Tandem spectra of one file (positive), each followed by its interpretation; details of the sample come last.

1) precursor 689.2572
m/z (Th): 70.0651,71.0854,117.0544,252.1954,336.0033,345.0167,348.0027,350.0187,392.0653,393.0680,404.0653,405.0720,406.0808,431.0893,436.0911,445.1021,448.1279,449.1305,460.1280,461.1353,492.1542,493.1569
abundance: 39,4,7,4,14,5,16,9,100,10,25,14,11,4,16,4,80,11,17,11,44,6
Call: Small ions: 117.0544 C5H9O3+, 70.0651 C4H8N+. Often a marker: 70.0651 (proline immonium); isomers are possible. RT 372 s.

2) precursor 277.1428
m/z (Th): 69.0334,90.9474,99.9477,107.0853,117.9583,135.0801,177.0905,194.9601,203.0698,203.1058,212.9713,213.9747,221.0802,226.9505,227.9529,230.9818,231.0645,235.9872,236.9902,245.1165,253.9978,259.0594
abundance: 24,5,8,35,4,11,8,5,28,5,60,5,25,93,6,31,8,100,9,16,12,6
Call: Ion formula probably C16H21O4+. May be an in-source fragment. Some main peaks are unassigned, so the spectrum may be mixed. RT 373 s.

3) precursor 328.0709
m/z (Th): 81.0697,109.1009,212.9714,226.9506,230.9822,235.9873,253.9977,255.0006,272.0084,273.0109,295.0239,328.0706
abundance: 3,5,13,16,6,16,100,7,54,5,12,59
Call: Probably not a sample metabolite as such: iron adduct ion, FeC12H20N2O5+. RT 370 s.

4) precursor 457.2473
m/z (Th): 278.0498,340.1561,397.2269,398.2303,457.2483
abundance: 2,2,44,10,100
annotation: -,-,C27H29N2O+,-,C29H33N2O3+ precursor
Call: Ion formula probably C29H33N2O3+. RT 365 s.

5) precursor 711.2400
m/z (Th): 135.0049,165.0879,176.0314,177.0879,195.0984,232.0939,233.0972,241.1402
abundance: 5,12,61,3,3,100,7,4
annotation: C5H4NaO3+,C8H14NaO2+,-,-,-,-,-,-
Call: Ion formula probably C38H40NaO12+. RT 386 s.

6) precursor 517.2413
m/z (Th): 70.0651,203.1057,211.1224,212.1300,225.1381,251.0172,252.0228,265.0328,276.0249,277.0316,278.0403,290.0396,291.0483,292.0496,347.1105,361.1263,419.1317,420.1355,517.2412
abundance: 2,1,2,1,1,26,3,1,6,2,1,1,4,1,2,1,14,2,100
annotation: -,-,-,-,-,C11H7O7+,-,C12H9O7+,C13H8O7+•,-,-,-,C14H11O7+,-,C18H19O7+,-,C21H23O9+,-,C28H37O9+ precursor
Call: Likely formula C28H36O9 ([M+H]+, ion C28H37O9+). This scan alone may not settle the call. RT 369 s.

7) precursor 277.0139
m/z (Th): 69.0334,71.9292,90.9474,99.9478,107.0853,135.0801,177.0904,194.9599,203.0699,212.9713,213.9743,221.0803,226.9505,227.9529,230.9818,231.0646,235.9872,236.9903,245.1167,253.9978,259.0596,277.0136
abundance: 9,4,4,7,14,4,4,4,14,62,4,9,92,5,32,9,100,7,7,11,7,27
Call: Reads as inorganic or metal-containing ion. RT 375 s.

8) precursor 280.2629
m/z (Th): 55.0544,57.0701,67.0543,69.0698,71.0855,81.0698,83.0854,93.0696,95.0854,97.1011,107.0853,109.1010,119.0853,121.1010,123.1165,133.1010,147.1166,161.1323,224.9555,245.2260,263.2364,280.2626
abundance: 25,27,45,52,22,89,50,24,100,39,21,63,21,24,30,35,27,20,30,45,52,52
annotation: C4H7+,C4H9+,C5H7+,C5H9+,C5H11+,C6H9+,C6H11+,C7H9+,C7H11+,C7H13+,C8H11+,C8H13+,C9H11+,C9H13+,C9H15+,C10H13+,C11H15+,-,-,C18H29+,C18H31O+,C18H34NO+ precursor
Call: A weak lead: FA 18:2 amide, C18H33NO, [M+H]+. RT 368 s.

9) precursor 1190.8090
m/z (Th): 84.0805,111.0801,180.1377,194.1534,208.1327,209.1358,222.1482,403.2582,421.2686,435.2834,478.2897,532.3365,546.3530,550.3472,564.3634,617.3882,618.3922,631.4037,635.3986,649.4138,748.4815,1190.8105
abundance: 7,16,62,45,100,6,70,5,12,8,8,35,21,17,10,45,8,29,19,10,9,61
annotation: C5H10N+,C7H11O+,C11H18NO+,C12H20NO+,C12H18NO2+,-,C13H20NO2+,-,-,-,-,-,-,-,-,-,-,-,-,-,-,C60H108N11O13+ precursor
Call: Likely formula C60H107N11O13 ([M+H]+, ion C60H108N11O13+). Likely class: Peptidomimetics. RT 377 s.
Ranked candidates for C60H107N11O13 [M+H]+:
CCC(=O)CC(O)CC(C)CC(NC(=O)C1CC(C)CN1C(=O)C=CC(C)CC)C(=O)NC(C(=O)NC(C)(C)C(=O)NC(CC(C)C)C(=O)NC(CC(C)C)C(=O)NC(C)(C)C(=O)NC(C)(C)C(=O)NCCC(=O)NC(C)CN)C(O)C(C)C (12%)
something else (88%)

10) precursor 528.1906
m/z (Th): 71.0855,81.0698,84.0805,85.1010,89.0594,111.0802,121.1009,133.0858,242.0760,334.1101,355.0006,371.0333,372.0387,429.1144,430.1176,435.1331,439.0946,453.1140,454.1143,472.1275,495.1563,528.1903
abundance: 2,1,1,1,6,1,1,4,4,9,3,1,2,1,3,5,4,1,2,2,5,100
annotation: C5H11+,C6H9+,C5H10N+,C6H13+,-,C7H11O+,C9H13+,-,C8H9N7NaO+,C18H13FN5O+,-,-,-,C27H14FN4O+,C23H14FN7Na+,-,C26H13FN4NaO+,-,-,C25H16FN7NaO+,-,C29H24FN7NaO+ precursor
Call: [M+Na]+ of C29H24FN7O; best candidate, uncertain: Adavivint, CC(C)CC(=O)Nc1cncc(-c2ccc3[nH]nc(-c4nc5c(-c6cccc(F)c6)cncc5[nH]4)c3c2)c1. This scan alone may not settle the call. RT 391 s.
Ranked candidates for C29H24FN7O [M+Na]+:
Adavivint, CC(C)CC(=O)Nc1cncc(-c2ccc3[nH]nc(-c4nc5c(-c6cccc(F)c6)cncc5[nH]4)c3c2)c1 (57%)
something else (43%)

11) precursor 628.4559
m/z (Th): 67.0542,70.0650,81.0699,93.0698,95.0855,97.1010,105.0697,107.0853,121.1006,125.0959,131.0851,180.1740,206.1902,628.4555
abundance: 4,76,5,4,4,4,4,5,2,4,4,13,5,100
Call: Candidate ion formulas, none certain: C38H62NO6+, score 0.81. If C38H62NO6+: main product ions: 206.1902 C14H24N+, 180.1740 C12H22N+, 131.0851 C10H11+, 125.0959 C8H13O+, 107.0853 C8H11+, 105.0697 C8H9+, 97.1010 C7H13+, 95.0855 C7H11+, 93.0698 C7H9+, 81.0699 C6H9+, 67.0542 C5H7+. RT 388 s.

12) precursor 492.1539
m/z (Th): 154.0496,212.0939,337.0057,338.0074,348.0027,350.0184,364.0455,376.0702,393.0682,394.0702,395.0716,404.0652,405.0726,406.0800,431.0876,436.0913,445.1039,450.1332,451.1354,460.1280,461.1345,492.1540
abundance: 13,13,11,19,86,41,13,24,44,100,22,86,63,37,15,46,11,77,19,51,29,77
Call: Neutral losses: CH4O to 460.1280, C4H8 to 436.0913. Small ions: 154.0496 C7H8NO3+. RT 367 s.

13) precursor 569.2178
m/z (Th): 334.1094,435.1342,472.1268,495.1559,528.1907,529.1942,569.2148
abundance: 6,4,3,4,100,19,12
annotation: C18H13FN5O+,-,-,-,C29H24FN7NaO+,-,C31H27FN8NaO+ precursor
Call: Ion formula probably C31H27FN8NaO+. Another ion of the same compound would help confirm this. RT 370 s.

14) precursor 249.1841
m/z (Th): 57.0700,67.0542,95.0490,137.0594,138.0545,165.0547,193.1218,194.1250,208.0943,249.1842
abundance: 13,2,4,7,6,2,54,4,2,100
annotation: C4H9+ (*C(C)(C)C),-,C6H7O+,C8H9O2+,-,-,C12H17O2+ (*c1cc(C(C)=O)cc(C(C)(C)C)c1O),-,-,C16H25O2+ precursor
Call: Likely 3',5'-Bis(tert-butyl)-4'-hydroxyacetophenone, CC(=O)c1cc(C(C)(C)C)c(O)c(C(C)(C)C)c1 (C16H24O2, [M+H]+). RT 392 s.
Ranked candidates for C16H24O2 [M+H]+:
3',5'-Bis(tert-butyl)-4'-hydroxyacetophenone, CC(=O)c1cc(C(C)(C)C)c(O)c(C(C)(C)C)c1 (73%)
1-(3,5-ditert-butyl-2-hydroxyphenyl)ethanone, CC(=O)c1cc(C(C)(C)C)cc(C(C)(C)C)c1O (3%)
7-tert-butyl-2,2,8-trimethyl-3,4-dihydrochromen-6-ol, Cc1c2c(cc(O)c1C(C)(C)C)CCC(C)(C)O2 (3%)
something else (21%)

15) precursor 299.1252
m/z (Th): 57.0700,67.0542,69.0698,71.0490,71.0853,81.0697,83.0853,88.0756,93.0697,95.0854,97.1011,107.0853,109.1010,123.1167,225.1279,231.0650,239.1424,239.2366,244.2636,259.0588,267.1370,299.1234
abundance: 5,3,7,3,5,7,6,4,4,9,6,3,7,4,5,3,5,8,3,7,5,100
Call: Small ions: 123.1167 C9H15+, 109.1010 C8H13+, 107.0853 C8H11+, 97.1011 C7H13+, 95.0854 C7H11+, 93.0697 C7H9+, 88.0756 C4H10NO+, 83.0853 C6H11+, 81.0697 C6H9+, 71.0853 C5H11+, 71.0490 C4H7O+, 69.0698 C5H9+, 67.0542 C5H7+, 57.0700 C4H9+. RT 374 s.

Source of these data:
Acquired on: Q Exactive
Preparation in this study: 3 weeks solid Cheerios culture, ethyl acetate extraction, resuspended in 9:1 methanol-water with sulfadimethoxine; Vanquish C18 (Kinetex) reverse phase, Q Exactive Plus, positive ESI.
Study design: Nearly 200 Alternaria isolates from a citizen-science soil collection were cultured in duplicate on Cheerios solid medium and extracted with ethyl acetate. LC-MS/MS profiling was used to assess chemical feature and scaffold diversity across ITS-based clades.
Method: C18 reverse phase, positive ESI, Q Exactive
Extract: ethyl acetate
Material: altertoxin II
Run type: standard
Project: Chemical and Genetic Fungal Diversity
Keywords: LCMS, ALTERNARIA
